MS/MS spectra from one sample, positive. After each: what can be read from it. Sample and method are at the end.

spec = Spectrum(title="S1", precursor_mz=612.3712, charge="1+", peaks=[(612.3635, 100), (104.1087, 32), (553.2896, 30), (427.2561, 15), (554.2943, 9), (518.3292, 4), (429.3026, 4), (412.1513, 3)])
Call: Tentative composition C30H56NNaO8P+. A better scan would help confirm this. It comes off at 3.7 min.

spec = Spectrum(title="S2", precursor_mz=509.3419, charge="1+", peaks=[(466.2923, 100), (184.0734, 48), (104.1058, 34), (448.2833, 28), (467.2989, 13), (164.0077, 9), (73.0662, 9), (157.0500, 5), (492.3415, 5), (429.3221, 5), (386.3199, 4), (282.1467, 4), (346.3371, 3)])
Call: Small ions: 104.1058 C5H14NO+. Commonly read as 104.1058 (choline), though other structures fit. Tentative formulas, best first: C31H45N2O4+ (69% of fragment height). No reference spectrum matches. It comes off at 3.8 min.

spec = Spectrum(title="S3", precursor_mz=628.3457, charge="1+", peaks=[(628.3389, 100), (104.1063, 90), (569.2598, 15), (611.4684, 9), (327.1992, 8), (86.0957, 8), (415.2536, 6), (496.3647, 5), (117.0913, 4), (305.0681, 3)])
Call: Small ions: 104.1063 C5H14NO+, 86.0957 C5H12N+. Commonly read as 104.1063 (choline), though other structures fit. No confident formula. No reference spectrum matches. It comes off at 3.8 min.

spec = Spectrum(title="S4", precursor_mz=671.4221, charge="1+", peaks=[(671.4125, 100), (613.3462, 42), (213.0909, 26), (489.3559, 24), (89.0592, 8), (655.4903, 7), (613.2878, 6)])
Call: Tentative composition C34H64KO10+. This ion alone may not settle the call. It comes off at 3.8 min.

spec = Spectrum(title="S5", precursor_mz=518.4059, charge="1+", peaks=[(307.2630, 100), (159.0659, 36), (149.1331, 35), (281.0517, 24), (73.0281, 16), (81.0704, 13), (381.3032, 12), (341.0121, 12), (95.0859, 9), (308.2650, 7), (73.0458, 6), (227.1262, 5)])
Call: Small ions: 149.1331 C11H17+, 95.0859 C7H11+, 81.0704 C6H9+, 73.0281 C3H5O2+. No confident formula. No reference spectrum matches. It comes off at 3.9 min.

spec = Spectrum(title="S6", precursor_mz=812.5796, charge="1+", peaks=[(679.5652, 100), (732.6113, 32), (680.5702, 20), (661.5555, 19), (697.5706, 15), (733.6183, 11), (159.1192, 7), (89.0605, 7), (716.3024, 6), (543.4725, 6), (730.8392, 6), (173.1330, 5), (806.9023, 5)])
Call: Small ions: 173.1330 C13H17+, 89.0605 C4H9O2+. No confident formula. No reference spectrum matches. It comes off at 4.0 min.

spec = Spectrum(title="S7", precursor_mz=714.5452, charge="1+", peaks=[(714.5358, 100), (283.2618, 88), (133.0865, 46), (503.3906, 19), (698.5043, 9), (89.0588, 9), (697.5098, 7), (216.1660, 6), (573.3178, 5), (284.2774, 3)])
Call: [M+NH4]+ of C36H72O12; a weak lead is CCCCCCCCCCCCCCCC(=O)OCCOCCOCCOCCOCCOCCOCCOCCOCCOCCO or something close to it. Class: Fatty Acyls. Confidence 0.69. It comes off at 4.0 min.
Peak formulas, by exact mass: 89.0588 C4H9O2+; 133.0865 C6H13O3+; 283.2618 C18H35O2+; 697.5098 C36H73O12+; 698.5043 C35H72NO12+; 714.5358 C36H76NO12+ (precursor)
Ranked candidates for C36H72O12 [M+NH4]+: CCCCCCCCCCCCCCCC(=O)OCCOCCOCCOCCOCCOCCOCCOCCOCCOCCO: 69%; not listed: 31%

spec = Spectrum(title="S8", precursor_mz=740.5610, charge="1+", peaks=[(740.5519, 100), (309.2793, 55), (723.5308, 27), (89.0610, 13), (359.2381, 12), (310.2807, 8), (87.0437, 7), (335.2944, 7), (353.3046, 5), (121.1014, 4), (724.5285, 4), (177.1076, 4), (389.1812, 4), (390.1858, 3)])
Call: Likely formula C38H74O12 ([M+NH4]+, ion C38H78NO12+). Confidence 0.90. It comes off at 4.0 min.
Peak formulas, by exact mass: 87.0437 C4H7O2+; 121.1014 C9H13+; 309.2793 C20H37O2+; 335.2944 C22H39O2+; 353.3046 C22H41O3+; 359.2381 C26H31O+; 389.1812 C18H29O9+; 740.5519 C38H78NO12+ (precursor)
Ranked candidates for C38H74O12 [M+NH4]+: CCCCCCCCC=CCCCCCCCC(=O)OCCOCCOCCOCCOCCOCCOCCOCCOCCOCCO (in silico): 22%; not listed: 78%

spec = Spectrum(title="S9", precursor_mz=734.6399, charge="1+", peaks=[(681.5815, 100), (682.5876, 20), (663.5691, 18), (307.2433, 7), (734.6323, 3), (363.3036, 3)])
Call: Tentative composition C45H84NO6+. Confidence 0.51. It comes off at 4.3 min.
Peak formulas, by exact mass: 307.2433 C23H31+; 663.5691 C45H75O3+; 681.5815 C45H77O4+; 734.6323 C45H84NO6+ (precursor)

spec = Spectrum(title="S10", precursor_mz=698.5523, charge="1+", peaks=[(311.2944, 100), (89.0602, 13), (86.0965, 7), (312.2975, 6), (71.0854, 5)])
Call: [M+NH4]+ of C36H72O11; probably CCCCCCCCCCCCCCCCCC(=O)OCCOCCOCCOCCOCCOCCOCCOCCOCCO or a near isomer. Confidence 0.73. It comes off at 4.6 min.
Peak formulas, by exact mass: 71.0854 C5H11+; 89.0602 C4H9O2+; 311.2944 C20H39O2+
Ranked candidates for C36H72O11 [M+NH4]+: CCCCCCCCCCCCCCCCCC(=O)OCCOCCOCCOCCOCCOCCOCCOCCOCCO: 73%; not listed: 27%

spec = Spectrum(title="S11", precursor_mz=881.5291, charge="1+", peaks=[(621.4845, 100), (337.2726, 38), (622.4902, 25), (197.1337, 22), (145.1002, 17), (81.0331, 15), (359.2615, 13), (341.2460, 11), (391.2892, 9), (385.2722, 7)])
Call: Tentatively the lipid PI 38:7 (C47H77O13P, [M+H]+). Confidence 0.51. It comes off at 5.1 min.
Peak formulas, by exact mass: 81.0331 C5H5O+; 145.1002 C11H13+; 337.2726 C21H37O3+

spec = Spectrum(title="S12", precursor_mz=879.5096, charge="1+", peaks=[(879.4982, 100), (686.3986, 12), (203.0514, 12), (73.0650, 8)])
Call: Tentative composition C45H77NaO13P+. A better scan would help confirm this. Confidence 0.70. It comes off at 5.3 min.
Peak formulas, by exact mass: 73.0650 C4H9O+; 203.0514 C6H12NaO6+; 879.4982 C45H77NaO13P+ (precursor)

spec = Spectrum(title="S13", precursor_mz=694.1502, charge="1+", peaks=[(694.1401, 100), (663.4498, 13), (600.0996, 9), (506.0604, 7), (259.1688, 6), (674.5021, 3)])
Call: Tentative composition C24H33NNaO21+. Confidence 0.68. It comes off at 5.3 min.
Peak formulas, by exact mass: 259.1688 C17H23O2+; 694.1401 C24H33NNaO21+ (precursor)

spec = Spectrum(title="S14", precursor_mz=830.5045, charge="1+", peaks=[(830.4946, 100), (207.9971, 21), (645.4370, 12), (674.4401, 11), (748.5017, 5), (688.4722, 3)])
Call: Probably PS 38:6, C44H74NO10P, as [M+Na]+. This ion alone may not settle the call. Confidence 0.70. It comes off at 5.5 min.
Peak formulas, by exact mass: 207.9971 C3H8NNaO6P+; 830.4946 C44H74NNaO10P+ (precursor)

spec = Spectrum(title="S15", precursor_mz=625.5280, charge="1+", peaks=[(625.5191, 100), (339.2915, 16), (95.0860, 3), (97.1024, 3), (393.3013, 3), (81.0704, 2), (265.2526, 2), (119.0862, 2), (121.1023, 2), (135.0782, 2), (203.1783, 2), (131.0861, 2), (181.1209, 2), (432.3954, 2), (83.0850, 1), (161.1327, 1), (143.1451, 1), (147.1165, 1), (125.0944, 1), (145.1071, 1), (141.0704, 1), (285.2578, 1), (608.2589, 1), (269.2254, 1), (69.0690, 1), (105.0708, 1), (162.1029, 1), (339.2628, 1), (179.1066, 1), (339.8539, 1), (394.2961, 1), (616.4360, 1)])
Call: Tentative composition C41H69O4+. A better scan would help confirm this. It comes off at 5.5 min.

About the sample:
Mass spectrometer: 6560 Q-TOF LC/MS
Study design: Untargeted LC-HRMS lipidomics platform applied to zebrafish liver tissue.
This injection: run type: pooled QC
Project: Lipidomics of zebrafish liver tissues
Accession: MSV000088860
